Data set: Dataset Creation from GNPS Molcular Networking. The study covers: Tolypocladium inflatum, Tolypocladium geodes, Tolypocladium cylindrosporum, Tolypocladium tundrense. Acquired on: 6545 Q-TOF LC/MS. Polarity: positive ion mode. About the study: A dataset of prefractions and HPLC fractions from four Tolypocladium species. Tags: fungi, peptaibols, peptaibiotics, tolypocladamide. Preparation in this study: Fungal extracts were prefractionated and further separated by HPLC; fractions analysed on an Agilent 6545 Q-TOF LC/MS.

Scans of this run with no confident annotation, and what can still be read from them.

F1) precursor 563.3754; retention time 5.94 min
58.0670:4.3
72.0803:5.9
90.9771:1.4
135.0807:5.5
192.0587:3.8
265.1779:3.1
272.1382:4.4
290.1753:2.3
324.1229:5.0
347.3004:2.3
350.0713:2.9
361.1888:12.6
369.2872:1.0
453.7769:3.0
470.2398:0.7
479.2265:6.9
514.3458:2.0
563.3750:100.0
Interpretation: Ion formula C27H56NaO10+; adduct and structure open. Another ion of the same compound would help confirm this.

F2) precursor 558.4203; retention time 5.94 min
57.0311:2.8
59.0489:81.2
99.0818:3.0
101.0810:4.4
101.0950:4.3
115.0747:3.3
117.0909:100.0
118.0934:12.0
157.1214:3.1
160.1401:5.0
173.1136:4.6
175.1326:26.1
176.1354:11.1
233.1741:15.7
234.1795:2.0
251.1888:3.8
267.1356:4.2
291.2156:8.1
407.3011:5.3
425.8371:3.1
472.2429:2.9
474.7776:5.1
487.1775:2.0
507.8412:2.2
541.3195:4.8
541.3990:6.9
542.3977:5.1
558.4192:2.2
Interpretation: Likely PPG (9), CC(O)COC(C)COC(C)COC(C)COC(C)COC(C)COC(C)COC(C)COC(C)CO (C27H56O10, [M+NH4]+). Class: Organooxygen compounds.
Fragment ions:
59.0489 C3H7O+
101.0950 C6H13O+
117.0909 C6H13O2+
175.1326 C9H19O3+
233.1741 C12H25O4+
291.2156 C15H31O5+
558.4192 C27H60NO10+ precursor
Candidates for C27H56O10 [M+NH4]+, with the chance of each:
PPG (9), CC(O)COC(C)COC(C)COC(C)COC(C)COC(C)COC(C)COC(C)COC(C)CO (84%)
none of these (16%)

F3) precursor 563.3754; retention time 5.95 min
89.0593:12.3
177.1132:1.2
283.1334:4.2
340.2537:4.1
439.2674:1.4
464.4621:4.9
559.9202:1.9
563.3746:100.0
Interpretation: Ion formula C27H56NaO10+; adduct and structure open. Another ion of the same compound would help confirm this.

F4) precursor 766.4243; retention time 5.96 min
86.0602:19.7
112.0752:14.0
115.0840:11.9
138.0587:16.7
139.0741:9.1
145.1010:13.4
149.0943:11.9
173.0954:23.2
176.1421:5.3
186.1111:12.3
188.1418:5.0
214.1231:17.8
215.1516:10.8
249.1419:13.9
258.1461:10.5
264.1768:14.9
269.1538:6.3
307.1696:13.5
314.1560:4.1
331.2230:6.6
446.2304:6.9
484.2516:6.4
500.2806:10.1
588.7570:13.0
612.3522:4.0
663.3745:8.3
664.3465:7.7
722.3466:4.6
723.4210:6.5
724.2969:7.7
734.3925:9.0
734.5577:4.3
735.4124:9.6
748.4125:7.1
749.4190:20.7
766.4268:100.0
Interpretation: Neutral losses: H2O to 748.4125, HNCO to 723.4210. Small ions: 145.1010 C11H13+, 86.0602 C4H8NO+.

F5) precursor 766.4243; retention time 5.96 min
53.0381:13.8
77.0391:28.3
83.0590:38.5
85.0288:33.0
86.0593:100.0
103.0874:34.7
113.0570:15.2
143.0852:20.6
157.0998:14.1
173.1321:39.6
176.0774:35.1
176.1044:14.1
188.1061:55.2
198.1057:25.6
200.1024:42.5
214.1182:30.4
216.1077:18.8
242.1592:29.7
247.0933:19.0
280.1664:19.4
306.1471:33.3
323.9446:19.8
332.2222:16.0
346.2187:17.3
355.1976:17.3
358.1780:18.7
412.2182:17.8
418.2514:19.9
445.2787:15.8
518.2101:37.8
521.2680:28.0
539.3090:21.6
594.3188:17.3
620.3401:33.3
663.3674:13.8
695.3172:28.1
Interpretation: Small ions: 173.1321 C13H17+, 143.0852 C11H11+, 103.0874 C4H11N2O+, 86.0593 C4H8NO+, 85.0288 C4H5O2+, 77.0391 C6H5+, 53.0381 C4H5+.

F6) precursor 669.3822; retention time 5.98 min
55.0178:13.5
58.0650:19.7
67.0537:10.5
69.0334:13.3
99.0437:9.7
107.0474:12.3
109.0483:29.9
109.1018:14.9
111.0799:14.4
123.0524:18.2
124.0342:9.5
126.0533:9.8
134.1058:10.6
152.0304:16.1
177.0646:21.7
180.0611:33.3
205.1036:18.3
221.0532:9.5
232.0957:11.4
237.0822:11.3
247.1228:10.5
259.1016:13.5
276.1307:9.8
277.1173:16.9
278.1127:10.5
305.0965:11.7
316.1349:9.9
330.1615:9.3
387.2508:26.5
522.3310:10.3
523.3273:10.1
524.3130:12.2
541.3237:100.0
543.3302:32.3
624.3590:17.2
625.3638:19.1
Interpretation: Neutral losses: CH3NO to 624.3590, C6H10O4 to 523.3273. Small ions: 109.1018 C8H13+, 67.0537 C5H7+, 58.0650 C3H8N+, 55.0178 C3H3O+.

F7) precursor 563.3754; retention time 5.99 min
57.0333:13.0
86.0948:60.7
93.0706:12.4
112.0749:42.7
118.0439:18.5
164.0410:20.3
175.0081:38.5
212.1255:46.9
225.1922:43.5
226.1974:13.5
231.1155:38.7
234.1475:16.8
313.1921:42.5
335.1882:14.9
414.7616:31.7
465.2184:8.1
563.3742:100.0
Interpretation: Small ions: 93.0706 C7H9+, 57.0333 C3H5O+.

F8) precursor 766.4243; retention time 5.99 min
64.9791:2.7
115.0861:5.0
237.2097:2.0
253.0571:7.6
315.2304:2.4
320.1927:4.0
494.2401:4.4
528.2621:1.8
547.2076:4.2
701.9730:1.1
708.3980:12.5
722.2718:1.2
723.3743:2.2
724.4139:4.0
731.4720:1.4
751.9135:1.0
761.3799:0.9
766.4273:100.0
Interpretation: Neutral losses: C2H2O to 724.4139. Small ions: 115.0861 C5H11N2O+.

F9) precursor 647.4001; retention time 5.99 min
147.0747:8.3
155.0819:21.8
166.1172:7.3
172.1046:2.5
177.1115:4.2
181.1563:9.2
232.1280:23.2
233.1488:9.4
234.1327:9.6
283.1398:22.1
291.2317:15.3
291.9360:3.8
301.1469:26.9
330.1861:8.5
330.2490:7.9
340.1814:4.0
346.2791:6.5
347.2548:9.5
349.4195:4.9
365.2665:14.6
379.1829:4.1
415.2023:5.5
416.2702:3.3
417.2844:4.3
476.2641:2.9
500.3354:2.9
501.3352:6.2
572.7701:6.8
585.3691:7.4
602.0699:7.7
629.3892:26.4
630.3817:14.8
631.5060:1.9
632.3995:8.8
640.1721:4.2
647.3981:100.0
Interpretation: Ion formula probably C34H55N4O8+.
Fragment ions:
155.0819 C7H11N2O2+
232.1280 C9H18N3O4+
233.1488 C10H21N2O4+
234.1327 C10H20NO5+
291.2317 C19H31O2+
340.1814 C23H22N3+
347.2548 C17H35N2O5+
379.1829 C14H27N4O8+
476.2641 C26H38NO7+
501.3352 C32H43N3O2+•
629.3892 C34H53N4O7+ loss of H2O
647.3981 C34H55N4O8+ precursor

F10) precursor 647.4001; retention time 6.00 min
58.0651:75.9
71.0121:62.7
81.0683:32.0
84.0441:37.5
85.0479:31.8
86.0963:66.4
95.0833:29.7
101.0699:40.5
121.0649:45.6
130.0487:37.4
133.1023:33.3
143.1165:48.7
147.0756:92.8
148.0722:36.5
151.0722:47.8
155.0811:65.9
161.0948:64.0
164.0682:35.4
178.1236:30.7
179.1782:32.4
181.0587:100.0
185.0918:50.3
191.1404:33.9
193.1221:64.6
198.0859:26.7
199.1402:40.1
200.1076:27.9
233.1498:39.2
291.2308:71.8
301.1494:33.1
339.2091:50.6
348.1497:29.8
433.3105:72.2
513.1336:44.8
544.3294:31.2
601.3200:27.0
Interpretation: Small ions: 147.0756 C5H11N2O3+, 121.0649 C8H9O+, 101.0699 C4H9N2O+, 86.0963 C5H12N+, 84.0441 C4H6NO+, 71.0121 C3H3O2+, 58.0651 C3H8N+. Commonly read as 86.0963 (leucine or isoleucine immonium), 84.0441 (glutamate or glutamine fragment), though other structures fit.

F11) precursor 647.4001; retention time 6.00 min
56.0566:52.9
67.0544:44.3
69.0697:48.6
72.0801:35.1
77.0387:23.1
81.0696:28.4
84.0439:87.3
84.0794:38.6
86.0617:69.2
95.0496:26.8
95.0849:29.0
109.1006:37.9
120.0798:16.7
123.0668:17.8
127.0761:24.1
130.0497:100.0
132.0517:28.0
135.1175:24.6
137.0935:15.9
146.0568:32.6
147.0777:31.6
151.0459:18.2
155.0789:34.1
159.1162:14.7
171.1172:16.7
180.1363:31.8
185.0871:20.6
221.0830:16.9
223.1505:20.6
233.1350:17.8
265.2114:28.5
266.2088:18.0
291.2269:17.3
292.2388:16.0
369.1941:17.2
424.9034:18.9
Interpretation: Small ions: 171.1172 C13H15+, 159.1162 C12H15+, 135.1175 C10H15+, 130.0497 C5H8NO3+, 127.0761 C7H11O2+, 120.0798 C8H10N+, 109.1006 C8H13+, 95.0849 C7H11+, 95.0496 C6H7O+, 84.0439 C4H6NO+, 81.0696 C6H9+, 77.0387 C6H5+, 72.0801 C4H10N+, 69.0697 C5H9+, 67.0544 C5H7+. Commonly read as 120.0798 (phenylalanine immonium), 84.0439 (glutamate or glutamine fragment), though other structures fit.

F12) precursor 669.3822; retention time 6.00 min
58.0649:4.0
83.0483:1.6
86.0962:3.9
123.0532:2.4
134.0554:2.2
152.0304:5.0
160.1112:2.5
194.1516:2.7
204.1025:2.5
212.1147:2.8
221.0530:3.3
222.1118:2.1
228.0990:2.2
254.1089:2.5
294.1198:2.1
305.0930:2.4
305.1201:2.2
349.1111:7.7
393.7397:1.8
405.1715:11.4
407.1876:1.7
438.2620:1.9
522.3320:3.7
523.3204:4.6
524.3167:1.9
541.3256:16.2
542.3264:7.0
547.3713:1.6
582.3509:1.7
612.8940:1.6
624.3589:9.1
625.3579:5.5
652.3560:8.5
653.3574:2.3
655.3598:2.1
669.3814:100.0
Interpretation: Neutral losses: NH3 to 652.3560, CH3NO to 624.3589. Small ions: 160.1112 C11H14N+, 86.0962 C5H12N+, 58.0649 C3H8N+. Commonly read as 86.0962 (leucine or isoleucine immonium), though other structures fit.

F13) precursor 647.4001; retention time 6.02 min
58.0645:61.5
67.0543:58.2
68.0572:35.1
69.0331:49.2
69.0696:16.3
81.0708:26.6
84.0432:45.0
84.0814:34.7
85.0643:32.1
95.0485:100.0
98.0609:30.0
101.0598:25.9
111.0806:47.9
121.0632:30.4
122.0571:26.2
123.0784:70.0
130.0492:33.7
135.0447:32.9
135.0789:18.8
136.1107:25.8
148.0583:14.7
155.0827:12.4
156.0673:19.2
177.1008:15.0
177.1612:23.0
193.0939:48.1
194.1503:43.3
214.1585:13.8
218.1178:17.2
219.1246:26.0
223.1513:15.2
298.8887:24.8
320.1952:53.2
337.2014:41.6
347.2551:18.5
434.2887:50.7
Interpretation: Small ions: 130.0492 C5H8NO3+, 111.0806 C7H11O+, 98.0609 C5H8NO+, 84.0814 C5H10N+, 81.0708 C6H9+, 69.0696 C5H9+, 67.0543 C5H7+, 58.0645 C3H8N+. Commonly read as 84.0814 (lysine or pipecolate immonium), though other structures fit.

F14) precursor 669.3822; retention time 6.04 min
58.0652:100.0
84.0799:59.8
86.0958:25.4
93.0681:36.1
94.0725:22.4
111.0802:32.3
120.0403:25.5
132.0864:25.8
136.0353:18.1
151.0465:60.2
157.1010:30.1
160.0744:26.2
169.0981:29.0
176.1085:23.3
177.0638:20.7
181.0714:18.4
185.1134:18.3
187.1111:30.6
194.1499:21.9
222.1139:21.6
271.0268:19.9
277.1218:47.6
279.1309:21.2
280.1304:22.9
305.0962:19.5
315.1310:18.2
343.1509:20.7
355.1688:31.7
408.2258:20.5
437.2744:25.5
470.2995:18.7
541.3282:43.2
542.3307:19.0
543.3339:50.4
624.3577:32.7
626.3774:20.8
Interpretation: Neutral losses: HNCO to 626.3774. Small ions: 157.1010 C12H13+, 86.0958 C5H12N+, 84.0799 C5H10N+, 58.0652 C3H8N+. Commonly read as 86.0958 (leucine or isoleucine immonium), 84.0799 (lysine or pipecolate immonium), though other structures fit.

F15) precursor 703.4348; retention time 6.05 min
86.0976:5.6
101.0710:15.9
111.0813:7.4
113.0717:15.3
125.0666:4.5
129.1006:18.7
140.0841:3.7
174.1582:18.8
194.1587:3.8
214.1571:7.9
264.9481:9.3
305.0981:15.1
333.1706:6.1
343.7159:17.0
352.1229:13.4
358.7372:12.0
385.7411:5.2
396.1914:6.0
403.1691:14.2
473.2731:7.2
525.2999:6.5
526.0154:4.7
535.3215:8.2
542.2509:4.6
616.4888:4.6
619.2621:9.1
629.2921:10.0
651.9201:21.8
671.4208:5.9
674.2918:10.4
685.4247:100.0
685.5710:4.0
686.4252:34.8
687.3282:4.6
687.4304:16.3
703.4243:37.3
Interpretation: Neutral losses: H2O to 685.4247. Small ions: 113.0717 C5H9N2O+, 111.0813 C7H11O+, 101.0710 C4H9N2O+.

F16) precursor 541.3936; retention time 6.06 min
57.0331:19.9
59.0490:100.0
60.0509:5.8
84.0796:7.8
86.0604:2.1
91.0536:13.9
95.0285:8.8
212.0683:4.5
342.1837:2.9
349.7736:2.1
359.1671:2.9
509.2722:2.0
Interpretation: Likely PPG (9), CC(O)COC(C)COC(C)COC(C)COC(C)COC(C)COC(C)COC(C)COC(C)CO (C27H56O10, [M+H]+).
Fragment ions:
57.0331 C3H5O+
59.0490 C3H7O+
91.0536 C7H7+
Candidates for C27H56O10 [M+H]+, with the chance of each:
PPG (9), CC(O)COC(C)COC(C)COC(C)COC(C)COC(C)COC(C)COC(C)COC(C)CO (87%)
none of these (13%)
